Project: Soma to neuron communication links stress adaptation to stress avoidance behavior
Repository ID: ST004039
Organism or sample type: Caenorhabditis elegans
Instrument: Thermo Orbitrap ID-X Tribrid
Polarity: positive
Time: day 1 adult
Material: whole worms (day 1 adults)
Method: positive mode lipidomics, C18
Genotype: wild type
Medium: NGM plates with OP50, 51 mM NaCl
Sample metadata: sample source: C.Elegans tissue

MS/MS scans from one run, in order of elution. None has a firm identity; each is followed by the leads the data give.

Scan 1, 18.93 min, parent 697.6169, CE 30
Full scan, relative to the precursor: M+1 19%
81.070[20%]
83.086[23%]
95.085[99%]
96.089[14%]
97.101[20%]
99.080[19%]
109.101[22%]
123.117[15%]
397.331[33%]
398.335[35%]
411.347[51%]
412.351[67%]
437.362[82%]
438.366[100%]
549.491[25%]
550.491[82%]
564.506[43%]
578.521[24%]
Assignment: Best ion formula, uncertain: C42H82NO6+. The selected precursor is its M+1 isotope peak. Estimated probability 0.85.

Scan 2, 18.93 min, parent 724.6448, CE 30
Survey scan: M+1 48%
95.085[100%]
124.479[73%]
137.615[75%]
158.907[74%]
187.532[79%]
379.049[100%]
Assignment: Best ion formula, uncertain: C44H86NO6+. A better scan would help confirm this. Much of the strong signal is not assigned to this ion.

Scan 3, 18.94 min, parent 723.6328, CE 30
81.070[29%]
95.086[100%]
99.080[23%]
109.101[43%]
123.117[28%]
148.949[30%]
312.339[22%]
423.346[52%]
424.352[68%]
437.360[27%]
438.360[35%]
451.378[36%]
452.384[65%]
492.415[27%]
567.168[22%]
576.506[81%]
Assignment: Best ion formula, uncertain: C44H84NO6+.
